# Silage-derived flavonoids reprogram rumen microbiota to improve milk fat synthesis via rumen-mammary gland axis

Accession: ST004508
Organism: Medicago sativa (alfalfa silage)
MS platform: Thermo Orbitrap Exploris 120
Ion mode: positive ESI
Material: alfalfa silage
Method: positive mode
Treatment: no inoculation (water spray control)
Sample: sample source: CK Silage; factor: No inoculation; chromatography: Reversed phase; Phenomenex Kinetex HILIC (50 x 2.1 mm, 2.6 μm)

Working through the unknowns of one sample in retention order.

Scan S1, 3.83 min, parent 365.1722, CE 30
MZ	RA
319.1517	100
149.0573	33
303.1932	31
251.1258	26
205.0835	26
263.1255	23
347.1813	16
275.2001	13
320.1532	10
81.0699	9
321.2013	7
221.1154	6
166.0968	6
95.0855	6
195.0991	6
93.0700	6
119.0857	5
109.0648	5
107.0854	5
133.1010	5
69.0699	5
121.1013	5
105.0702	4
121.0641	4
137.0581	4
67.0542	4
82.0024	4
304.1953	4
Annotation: Small ions: 166.0968 C8H12N3O+, 119.0857 C9H11+, 109.0648 C7H9O+, 95.0855 C7H11+, 93.0700 C7H9+, 81.0699 C6H9+. The spectrum may be mixed.

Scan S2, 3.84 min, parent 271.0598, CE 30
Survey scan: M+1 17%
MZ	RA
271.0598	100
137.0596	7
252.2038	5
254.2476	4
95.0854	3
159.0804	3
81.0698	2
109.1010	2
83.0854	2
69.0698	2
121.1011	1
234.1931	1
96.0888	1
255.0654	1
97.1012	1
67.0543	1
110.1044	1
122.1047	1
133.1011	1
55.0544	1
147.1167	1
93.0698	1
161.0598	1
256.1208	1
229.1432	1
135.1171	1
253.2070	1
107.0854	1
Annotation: Composition C15H11O5+; not identified further. This scan alone may not settle the call.

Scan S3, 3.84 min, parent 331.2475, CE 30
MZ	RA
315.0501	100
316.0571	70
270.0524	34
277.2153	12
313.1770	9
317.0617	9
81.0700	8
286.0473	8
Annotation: Composition C18H35O5+; not identified further. This ion alone may not settle the call. The spectrum may be mixed.

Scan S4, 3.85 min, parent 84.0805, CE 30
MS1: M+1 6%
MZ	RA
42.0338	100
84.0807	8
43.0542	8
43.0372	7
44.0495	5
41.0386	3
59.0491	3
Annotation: C5H10N+; most likely C5H9N as [M+H]+. No structure assigned. Class: Organonitrogen compounds. Confidence 0.88.
Annotated peaks: 42.0338 = C2H4N+ loss of C3H6; 43.0542 = C3H7+ loss of C2H3N; 44.0495 = C2H6N+ loss of C3H4; 84.0807 = C5H10N+ precursor
Chance of each structure for C5H9N [M+H]+: Isovaleronitrile, CC(C)CC#N (32%); not listed (68%)

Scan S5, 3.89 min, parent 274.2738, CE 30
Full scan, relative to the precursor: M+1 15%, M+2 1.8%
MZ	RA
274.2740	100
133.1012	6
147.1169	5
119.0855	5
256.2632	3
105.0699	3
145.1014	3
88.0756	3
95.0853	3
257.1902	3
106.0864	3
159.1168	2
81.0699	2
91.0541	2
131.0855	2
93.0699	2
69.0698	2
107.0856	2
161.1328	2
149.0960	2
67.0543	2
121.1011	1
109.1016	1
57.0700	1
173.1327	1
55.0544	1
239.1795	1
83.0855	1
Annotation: Composition C16H36NO2+; not identified further.

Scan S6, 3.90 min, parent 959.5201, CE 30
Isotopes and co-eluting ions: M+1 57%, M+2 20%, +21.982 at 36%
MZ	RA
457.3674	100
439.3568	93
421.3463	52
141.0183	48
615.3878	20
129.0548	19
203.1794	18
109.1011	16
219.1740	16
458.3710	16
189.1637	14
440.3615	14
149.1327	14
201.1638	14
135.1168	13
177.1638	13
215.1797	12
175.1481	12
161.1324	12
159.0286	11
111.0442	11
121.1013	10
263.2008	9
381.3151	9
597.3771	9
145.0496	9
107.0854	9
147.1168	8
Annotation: [M+H]+ of C48H78O19; a weak lead is soyasaponin A3, CC1OC(OC2C(OC3C(OC4CCC5(C)C(CCC6(C)C5CC=C5C7CC(C)(C)C(O)C(O)C7(C)CCC56C)C4(C)CO)OC(C(=O)O)C(O)C3O)OC(CO)C(O)C2O)C(O)C(O)C1O or something close to it. Confidence 0.52.
Annotated peaks: 107.0854 = C8H11+; 109.1011 = C8H13+; 111.0442 = C6H7O2+; 121.1013 = C9H13+; 129.0548 = C6H9O3+; 135.1168 = C10H15+; 141.0183 = C6H5O4+; 145.0496 = C6H9O4+; 147.1168 = C11H15+; 149.1327 = C11H17+; 159.0286 = C6H7O5+; 161.1324 = C12H17+; 175.1481 = C13H19+; 177.1638 = C13H21+; 189.1637 = C14H21+; 201.1638 = C15H21+; 203.1794 = C15H23+; 215.1797 = C16H23+; 219.1740 = C15H23O+; 263.2008 = C17H27O2+; 381.3151 = C27H41O+; 421.3463 = C30H45O+; 439.3568 = C30H47O2+; 457.3674 = C30H49O3+; 597.3771 = C36H53O7+; 615.3878 = C36H55O8+
Chance of each structure for C48H78O19 [M+H]+: CC1OC(OC2C(OC3C(OC4CCC5(C)C(CCC6(C)C5CC=C5C7CC(C)(CO)CC(O)C7(C)CCC56C)C4(C)CO)OC(C(=O)O)C(O)C3O)OC(CO)C(O)C2O)C(O)C(O)C1O (20%); soyasaponin A3, CC1OC(OC2C(OC3C(OC4CCC5(C)C(CCC6(C)C5CC=C5C7CC(C)(C)C(O)C(O)C7(C)CCC56C)C4(C)CO)OC(C(=O)O)C(O)C3O)OC(CO)C(O)C2O)C(O)C(O)C1O (10%); not listed (70%)

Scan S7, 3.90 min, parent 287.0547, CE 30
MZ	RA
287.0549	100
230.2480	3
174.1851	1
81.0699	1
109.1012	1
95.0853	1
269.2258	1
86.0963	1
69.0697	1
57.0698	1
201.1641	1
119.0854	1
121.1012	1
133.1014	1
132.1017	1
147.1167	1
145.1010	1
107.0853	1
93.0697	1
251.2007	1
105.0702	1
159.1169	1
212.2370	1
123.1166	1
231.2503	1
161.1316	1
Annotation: Small ions: 105.0702 C8H9+, 86.0963 C5H12N+, 81.0699 C6H9+, 69.0697 C5H9+, 57.0698 C4H9+. The spectrum may be mixed.

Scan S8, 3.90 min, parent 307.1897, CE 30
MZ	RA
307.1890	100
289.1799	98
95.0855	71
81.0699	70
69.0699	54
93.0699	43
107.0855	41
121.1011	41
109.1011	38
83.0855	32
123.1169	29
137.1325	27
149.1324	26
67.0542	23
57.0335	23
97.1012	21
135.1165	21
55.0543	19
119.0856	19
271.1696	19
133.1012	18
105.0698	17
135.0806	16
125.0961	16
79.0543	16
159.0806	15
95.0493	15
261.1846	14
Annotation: Best ion formula, uncertain: C18H27O4+. Confidence 0.70. The spectrum may be mixed.
Annotated peaks: 55.0543 = C4H7+; 57.0335 = C3H5O+; 67.0542 = C5H7+; 69.0699 = C5H9+; 79.0543 = C6H7+; 81.0699 = C6H9+; 83.0855 = C6H11+; 93.0699 = C7H9+; 95.0493 = C6H7O+; 95.0855 = C7H11+; 97.1012 = C7H13+; 105.0698 = C8H9+; 107.0855 = C8H11+; 109.1011 = C8H13+; 119.0856 = C9H11+; 121.1011 = C9H13+; 123.1169 = C9H15+; 125.0961 = C8H13O+; 133.1012 = C10H13+; 135.0806 = C9H11O+; 135.1165 = C10H15+; 137.1325 = C10H17+; 149.1324 = C11H17+; 159.0806 = C11H11O+; 261.1846 = C17H25O2+ loss of CH2O2; 271.1696 = C18H23O2+ loss of 2 H2O; 289.1799 = C18H25O3+ loss of H2O; 307.1890 = C18H27O4+ precursor

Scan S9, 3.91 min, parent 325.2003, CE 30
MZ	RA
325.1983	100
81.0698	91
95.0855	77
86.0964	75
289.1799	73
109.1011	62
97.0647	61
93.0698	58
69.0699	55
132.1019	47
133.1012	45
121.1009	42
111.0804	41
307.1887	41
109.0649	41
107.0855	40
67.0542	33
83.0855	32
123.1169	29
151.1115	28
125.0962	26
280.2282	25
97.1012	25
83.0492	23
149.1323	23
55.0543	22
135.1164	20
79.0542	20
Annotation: Neutral losses: 2 H2O to 289.1799. Small ions: 149.1323 C11H17+, 135.1164 C10H15+, 133.1012 C10H13+, 132.1019 C6H14NO2+, 125.0962 C8H13O+, 123.1169 C9H15+, 121.1009 C9H13+, 111.0804 C7H11O+, 109.1011 C8H13+, 109.0649 C7H9O+, 107.0855 C8H11+, 97.1012 C7H13+, 97.0647 C6H9O+, 95.0855 C7H11+, 93.0698 C7H9+, 86.0964 C5H12N+, 83.0855 C6H11+, 83.0492 C5H7O+, 81.0698 C6H9+, 79.0542 C6H7+, 69.0699 C5H9+, 67.0542 C5H7+, 55.0543 C4H7+. The spectrum may be mixed.

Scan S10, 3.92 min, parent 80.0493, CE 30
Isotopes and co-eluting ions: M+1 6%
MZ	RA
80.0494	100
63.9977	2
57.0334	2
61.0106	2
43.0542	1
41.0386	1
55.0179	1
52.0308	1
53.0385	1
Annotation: Best ion formula, uncertain: C5H6N+.

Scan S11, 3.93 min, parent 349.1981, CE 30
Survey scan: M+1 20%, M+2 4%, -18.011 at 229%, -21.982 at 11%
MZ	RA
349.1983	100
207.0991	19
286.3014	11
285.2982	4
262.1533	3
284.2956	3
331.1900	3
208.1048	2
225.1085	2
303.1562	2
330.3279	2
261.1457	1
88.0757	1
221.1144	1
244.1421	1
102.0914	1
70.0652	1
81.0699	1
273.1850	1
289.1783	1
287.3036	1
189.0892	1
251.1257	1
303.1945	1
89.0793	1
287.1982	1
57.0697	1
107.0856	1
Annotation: C18H30NaO5+; most likely C18H30O5 as [M+Na]+. No structure assigned.

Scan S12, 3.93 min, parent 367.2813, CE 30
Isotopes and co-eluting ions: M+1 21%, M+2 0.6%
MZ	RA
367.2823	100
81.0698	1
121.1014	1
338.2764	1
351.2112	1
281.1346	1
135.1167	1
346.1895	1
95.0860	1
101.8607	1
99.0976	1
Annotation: Best ion formula, uncertain: C20H40NaO4+. This scan alone may not settle the call.

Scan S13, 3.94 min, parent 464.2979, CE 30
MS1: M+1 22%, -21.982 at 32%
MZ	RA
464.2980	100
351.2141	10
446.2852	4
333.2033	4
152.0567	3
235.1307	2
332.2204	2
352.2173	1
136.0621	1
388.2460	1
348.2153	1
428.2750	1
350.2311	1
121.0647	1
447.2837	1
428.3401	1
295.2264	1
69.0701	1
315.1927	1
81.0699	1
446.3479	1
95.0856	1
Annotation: C24H43NNaO6+; most likely C24H43NO6 as [M+Na]+. No structure assigned. Confidence 0.88.
Annotated peaks: 69.0701 = C5H9+; 81.0699 = C6H9+; 95.0856 = C7H11+; 121.0647 = C8H9O+; 235.1307 = C12H20NaO3+; 295.2264 = C18H31O3+; 315.1927 = C18H28NaO3+; 332.2204 = C18H31NNaO3+; 333.2033 = C18H30NaO4+; 348.2153 = C18H31NNaO4+; 351.2141 = C18H32NaO5+; 388.2460 = C21H35NNaO4+ loss of C3H8O2; 464.2980 = C24H43NNaO6+ precursor

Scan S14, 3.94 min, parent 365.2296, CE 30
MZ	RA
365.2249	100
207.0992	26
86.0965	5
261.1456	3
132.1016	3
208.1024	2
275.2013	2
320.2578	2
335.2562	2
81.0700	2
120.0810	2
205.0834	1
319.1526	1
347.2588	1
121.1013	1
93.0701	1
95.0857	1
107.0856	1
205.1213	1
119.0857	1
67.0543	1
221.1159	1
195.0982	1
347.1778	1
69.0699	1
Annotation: Small ions: 120.0810 C8H10N+, 86.0965 C5H12N+, 81.0700 C6H9+. The spectrum may be mixed.

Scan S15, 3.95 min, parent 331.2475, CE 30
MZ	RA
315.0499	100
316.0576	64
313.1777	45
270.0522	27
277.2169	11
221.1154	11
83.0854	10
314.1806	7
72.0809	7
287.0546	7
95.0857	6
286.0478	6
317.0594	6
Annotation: Best ion formula, uncertain: C18H35O5+. This ion alone may not settle the call. The spectrum may be mixed.
